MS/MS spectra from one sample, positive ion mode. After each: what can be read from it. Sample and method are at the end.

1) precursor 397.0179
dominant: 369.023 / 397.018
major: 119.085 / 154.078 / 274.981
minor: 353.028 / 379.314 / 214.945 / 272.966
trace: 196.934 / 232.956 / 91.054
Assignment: Neutral losses: CO to 369.023, CO2 to 353.028. By mass alone: 119.085 C9H11+. Observed at 326 s.

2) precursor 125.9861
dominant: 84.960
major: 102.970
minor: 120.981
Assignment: Reads as calcium adduct ion (CaC3H4NO2+). Observed at 332 s.

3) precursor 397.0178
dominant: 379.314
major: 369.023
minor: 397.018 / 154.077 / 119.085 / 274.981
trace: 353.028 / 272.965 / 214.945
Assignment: Neutral losses: CO to 369.023. By mass alone: 119.085 C9H11+. Observed at 314 s.

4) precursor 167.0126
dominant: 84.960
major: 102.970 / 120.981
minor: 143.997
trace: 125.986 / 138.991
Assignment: Likely inorganic or metal-containing ion. Observed at 331 s.

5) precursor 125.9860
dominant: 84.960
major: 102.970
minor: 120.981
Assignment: Reads as calcium adduct ion (CaC3H4NO2+). Observed at 313 s.

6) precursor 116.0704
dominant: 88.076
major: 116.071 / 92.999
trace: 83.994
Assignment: C5H10NO2+; most likely C5H9NO2 as [M+H]+. No structure assigned. Observed at 318 s.
Assigned peaks: 88.076: C4H10NO+ | 116.071: C5H10NO2+ precursor

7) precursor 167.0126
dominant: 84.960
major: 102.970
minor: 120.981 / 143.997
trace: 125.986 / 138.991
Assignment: Likely inorganic or metal-containing ion. Observed at 314 s.

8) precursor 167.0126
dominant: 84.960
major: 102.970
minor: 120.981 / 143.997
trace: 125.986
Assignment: Likely inorganic or metal-containing ion. Observed at 319 s.

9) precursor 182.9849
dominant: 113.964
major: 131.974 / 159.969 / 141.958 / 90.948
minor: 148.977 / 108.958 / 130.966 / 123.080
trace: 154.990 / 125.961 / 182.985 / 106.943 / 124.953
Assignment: Likely inorganic or metal-containing ion. Observed at 322 s.

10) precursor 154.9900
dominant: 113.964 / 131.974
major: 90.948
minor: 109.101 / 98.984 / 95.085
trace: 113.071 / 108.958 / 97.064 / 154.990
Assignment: Likely inorganic or metal-containing ion. Observed at 320 s.

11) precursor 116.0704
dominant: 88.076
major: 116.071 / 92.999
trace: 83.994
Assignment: C5H10NO2+; most likely C5H9NO2 as [M+H]+. No structure assigned. Observed at 325 s.
Assigned peaks: 88.076: C4H10NO+ | 116.071: C5H10NO2+ precursor

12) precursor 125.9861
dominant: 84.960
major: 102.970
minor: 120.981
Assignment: Reads as calcium adduct ion (CaC3H4NO2+). Observed at 325 s.

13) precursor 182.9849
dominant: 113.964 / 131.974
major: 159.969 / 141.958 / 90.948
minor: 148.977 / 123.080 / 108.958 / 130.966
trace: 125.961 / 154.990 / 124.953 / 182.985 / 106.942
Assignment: Likely inorganic or metal-containing ion. Observed at 316 s.

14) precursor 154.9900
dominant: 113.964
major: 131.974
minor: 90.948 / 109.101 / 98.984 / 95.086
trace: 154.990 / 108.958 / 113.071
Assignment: Likely inorganic or metal-containing ion. Observed at 327 s.

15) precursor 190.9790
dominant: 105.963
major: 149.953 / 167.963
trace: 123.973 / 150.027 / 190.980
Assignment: Likely inorganic or metal-containing ion. Observed at 326 s.

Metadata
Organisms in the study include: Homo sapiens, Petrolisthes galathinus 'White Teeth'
Mass spectrometer: Q Exactive
Method: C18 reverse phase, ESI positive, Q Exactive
Extract: methanol-water (1:1)
Title: phase2 1000 teeth
